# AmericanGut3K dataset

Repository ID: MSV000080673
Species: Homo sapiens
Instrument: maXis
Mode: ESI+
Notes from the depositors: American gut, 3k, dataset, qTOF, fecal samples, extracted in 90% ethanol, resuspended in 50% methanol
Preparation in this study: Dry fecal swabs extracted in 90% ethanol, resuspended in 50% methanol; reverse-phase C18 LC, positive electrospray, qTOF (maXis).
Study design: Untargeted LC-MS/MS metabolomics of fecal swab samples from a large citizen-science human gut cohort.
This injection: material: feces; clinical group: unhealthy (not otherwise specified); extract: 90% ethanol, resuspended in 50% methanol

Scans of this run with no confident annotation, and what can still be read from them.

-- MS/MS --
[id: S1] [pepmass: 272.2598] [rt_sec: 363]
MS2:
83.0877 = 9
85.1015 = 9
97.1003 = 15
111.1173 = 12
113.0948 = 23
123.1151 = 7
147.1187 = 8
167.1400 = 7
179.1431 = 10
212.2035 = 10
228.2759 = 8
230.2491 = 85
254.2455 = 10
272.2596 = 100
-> Ion formula C16H34NO2+; adduct and structure open. A better scan would help confirm this.

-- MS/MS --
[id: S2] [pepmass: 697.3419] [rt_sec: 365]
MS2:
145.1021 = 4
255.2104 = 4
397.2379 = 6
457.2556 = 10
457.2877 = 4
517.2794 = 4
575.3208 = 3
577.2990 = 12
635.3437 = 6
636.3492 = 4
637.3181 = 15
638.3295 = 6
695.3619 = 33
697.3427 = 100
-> Ion formula probably C33H54NaO14+. A better scan would help confirm this.
Peak assignments: 255.2104 = C19H27+ | 457.2556 = C25H38NaO6+ | 517.2794 = C27H42NaO8+ | 636.3492 = C32H53NaO11+• | 637.3181 = C31H50NaO12+ | 697.3427 = C33H54NaO14+ precursor

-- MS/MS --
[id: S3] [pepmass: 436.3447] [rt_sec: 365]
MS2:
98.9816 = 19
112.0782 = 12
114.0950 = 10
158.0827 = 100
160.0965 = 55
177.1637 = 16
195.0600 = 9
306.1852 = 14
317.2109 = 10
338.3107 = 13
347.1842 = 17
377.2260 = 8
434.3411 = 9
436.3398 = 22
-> Ion formula probably C26H46NO4+. A better scan would help confirm this.

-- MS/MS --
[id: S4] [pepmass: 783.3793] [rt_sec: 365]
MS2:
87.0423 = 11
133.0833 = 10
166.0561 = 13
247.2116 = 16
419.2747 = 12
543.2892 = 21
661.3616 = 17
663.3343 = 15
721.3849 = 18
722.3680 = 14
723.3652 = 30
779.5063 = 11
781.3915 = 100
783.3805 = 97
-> Unknown.

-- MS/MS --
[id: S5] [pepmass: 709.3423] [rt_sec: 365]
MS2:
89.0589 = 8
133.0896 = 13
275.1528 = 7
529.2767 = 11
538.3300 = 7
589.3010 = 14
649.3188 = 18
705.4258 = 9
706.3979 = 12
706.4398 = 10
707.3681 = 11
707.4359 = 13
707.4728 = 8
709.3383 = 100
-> Ion formula probably C34H54NaO14+. A better scan would help confirm this.

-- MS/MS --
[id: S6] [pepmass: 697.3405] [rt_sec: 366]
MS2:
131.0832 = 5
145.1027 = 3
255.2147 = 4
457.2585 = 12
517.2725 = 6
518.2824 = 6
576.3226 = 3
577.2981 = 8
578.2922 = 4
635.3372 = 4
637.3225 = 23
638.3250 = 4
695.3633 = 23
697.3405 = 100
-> Ion formula probably C33H54NaO14+. A better scan would help confirm this.

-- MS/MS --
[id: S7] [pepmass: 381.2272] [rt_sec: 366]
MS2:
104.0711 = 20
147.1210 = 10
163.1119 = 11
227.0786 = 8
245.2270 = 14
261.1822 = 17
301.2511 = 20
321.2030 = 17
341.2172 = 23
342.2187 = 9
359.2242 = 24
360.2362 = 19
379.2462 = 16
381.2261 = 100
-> Ion formula probably C19H34NaO6+. A better scan would help confirm this.

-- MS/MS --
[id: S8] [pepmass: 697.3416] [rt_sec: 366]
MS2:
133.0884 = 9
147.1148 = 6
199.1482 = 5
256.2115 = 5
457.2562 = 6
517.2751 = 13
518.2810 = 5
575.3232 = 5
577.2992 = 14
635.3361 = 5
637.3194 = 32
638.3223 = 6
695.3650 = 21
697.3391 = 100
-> Ion formula probably C33H54NaO14+. A better scan would help confirm this.
Peak assignments: 199.1482 = C15H19+ | 457.2562 = C25H38NaO6+ | 517.2751 = C27H42NaO8+ | 635.3361 = C32H52NaO11+ | 697.3391 = C33H54NaO14+ precursor

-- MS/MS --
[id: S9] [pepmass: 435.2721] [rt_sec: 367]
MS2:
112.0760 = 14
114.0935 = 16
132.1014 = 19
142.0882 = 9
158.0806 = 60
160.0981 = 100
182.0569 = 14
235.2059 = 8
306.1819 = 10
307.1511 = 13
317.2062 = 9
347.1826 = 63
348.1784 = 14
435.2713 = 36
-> Fragments with one fitting formula: 112.0760 C6H10NO+.

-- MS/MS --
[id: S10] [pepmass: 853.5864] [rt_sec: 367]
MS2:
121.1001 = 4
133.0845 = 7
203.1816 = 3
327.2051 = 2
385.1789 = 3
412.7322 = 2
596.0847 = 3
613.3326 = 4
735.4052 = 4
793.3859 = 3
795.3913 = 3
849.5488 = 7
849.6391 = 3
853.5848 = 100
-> Ion formula probably C42H86NaO15+. This ion alone may not settle the call.

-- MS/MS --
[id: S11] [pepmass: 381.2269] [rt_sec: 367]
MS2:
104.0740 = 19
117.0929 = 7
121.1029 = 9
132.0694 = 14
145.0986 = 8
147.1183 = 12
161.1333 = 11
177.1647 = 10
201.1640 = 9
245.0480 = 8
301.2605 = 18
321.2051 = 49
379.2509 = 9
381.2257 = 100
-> Ion formula probably C21H33O6+.

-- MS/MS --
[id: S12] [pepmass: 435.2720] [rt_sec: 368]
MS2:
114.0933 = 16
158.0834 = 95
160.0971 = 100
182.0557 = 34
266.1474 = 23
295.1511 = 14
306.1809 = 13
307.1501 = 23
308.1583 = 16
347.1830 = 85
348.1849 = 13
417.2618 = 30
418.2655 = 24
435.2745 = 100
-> Precursor loses H2O to 417.2618. Fragments with one fitting formula: 160.0971 C7H14NO3+.

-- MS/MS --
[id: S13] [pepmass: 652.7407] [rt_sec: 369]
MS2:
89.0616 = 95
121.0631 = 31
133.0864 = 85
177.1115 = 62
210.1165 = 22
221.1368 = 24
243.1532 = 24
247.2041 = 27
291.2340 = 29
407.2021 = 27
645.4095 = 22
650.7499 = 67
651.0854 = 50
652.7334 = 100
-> Fragments with one fitting formula: 133.0864 C6H13O3+.

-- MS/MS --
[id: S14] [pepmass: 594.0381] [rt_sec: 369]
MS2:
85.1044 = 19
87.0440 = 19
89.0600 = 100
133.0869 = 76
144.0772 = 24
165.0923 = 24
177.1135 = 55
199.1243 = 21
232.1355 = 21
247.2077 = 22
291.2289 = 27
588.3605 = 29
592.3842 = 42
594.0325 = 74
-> Fragments with one fitting formula: 89.0600 C4H9O2+, 87.0440 C4H7O2+.

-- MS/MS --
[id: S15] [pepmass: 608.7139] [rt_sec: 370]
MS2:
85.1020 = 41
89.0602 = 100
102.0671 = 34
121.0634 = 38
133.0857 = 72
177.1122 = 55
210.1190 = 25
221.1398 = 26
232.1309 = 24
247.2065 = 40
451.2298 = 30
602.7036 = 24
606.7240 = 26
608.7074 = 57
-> Fragments with one fitting formula: 89.0602 C4H9O2+, 85.1020 C6H13+.
